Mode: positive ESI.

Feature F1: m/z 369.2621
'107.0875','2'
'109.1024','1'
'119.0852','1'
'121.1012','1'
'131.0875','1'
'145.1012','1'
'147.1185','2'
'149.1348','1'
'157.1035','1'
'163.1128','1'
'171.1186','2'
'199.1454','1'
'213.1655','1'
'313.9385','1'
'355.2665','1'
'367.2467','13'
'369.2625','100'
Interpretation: Small ions: 149.1348 C11H17+, 147.1185 C11H15+, 109.1024 C8H13+, 107.0875 C8H11+. Elutes at 5.7 min.

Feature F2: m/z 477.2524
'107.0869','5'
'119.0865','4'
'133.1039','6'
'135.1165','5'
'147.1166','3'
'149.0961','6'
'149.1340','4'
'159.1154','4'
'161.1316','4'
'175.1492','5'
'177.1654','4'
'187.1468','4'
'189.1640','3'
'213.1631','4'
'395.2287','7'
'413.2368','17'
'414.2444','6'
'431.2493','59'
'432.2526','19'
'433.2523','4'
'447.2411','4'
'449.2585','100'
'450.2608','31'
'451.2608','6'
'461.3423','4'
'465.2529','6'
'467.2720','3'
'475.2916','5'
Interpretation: Mass differences fit CO to 449.2585, CH2O2 to 431.2493, CH2O2 + H2O to 413.2368. Elutes at 5.8 min.

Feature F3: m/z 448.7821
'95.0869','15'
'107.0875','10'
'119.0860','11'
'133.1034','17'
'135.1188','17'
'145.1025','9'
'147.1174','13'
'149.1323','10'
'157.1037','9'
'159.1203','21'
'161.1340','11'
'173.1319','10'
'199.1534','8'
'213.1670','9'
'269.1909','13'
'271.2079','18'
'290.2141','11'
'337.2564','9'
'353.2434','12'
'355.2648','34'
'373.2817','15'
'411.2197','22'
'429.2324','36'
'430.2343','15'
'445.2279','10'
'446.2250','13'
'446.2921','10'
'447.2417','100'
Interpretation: Small ions: 135.1188 C10H15+, 107.0875 C8H11+, 95.0869 C7H11+. Elutes at 5.4 min.

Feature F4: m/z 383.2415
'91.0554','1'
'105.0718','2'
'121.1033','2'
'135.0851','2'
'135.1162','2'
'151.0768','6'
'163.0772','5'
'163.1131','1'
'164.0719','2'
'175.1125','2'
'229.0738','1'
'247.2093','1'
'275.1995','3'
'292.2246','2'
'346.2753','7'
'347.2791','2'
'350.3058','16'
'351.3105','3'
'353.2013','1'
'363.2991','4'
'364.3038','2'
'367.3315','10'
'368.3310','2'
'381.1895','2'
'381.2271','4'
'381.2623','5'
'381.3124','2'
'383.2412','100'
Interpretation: Small ions: 121.1033 C9H13+, 91.0554 C7H7+. Elutes at 5.6 min.

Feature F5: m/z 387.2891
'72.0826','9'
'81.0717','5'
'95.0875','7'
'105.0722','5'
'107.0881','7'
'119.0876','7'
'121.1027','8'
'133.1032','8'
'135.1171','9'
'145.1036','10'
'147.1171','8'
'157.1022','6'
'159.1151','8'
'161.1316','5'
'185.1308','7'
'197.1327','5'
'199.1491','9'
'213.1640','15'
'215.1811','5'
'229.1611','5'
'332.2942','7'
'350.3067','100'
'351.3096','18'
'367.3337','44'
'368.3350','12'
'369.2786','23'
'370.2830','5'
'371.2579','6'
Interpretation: Mass differences fit H2O to 369.2786. Small ions: 121.1027 C9H13+, 107.0881 C8H11+, 95.0875 C7H11+, 81.0717 C6H9+, 72.0826 C4H10N+. Elutes at 5.5 min.

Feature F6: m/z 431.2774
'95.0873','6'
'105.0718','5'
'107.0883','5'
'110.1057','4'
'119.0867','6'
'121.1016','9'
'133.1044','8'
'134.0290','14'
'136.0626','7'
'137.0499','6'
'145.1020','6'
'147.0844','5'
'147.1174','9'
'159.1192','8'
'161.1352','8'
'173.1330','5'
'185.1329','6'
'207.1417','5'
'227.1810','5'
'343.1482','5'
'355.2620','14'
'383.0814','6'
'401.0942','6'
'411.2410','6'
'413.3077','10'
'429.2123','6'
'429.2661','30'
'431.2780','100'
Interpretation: Ion formula C24H40NaO5+; adduct and structure open. This scan alone may not settle the call. Elutes at 5.4 min.

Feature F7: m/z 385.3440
'72.0837','8'
'81.0722','5' = C6H9+
'95.0870','6' = C7H11+
'107.0879','4' = C8H11+
'119.0879','4' = C9H11+
'121.1031','5' = C9H13+
'133.1017','5' = C10H13+
'135.1189','7' = C10H15+
'145.1016','7' = C11H13+
'147.1192','6' = C11H15+
'149.1339','5' = C11H17+
'157.1041','6' = C12H13+
'159.1171','10' = C12H15+
'161.1358','4'
'171.1166','4'
'173.1359','4' = C13H17+
'175.1125','5' = C12H15O+
'199.1485','5' = C15H19+
'213.1661','6'
'233.2289','4'
'350.3064','100' = C22H40NO2+ loss of H2O + NH3
'351.3078','21'
'365.3185','4'
'367.3329','53' = C22H43N2O2+ loss of H2O
'368.3369','11'
'369.2829','8'
'383.2400','61'
'385.3460','4' = C22H45N2O3+ precursor
Interpretation: Tentative composition C22H45N2O3+. Estimated probability 0.72. Elutes at 5.6 min.

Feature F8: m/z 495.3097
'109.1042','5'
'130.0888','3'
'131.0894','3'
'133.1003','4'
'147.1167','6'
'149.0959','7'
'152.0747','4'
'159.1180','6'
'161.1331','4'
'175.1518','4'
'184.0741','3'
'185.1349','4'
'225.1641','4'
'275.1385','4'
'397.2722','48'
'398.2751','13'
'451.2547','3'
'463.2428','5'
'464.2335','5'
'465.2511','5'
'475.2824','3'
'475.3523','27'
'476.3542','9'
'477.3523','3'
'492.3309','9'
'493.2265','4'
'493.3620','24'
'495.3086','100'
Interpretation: Tentative composition C29H44NaO5+. This ion alone may not settle the call. Elutes at 5.6 min.

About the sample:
Source: Mus musculus
MS platform: maXis
Preparation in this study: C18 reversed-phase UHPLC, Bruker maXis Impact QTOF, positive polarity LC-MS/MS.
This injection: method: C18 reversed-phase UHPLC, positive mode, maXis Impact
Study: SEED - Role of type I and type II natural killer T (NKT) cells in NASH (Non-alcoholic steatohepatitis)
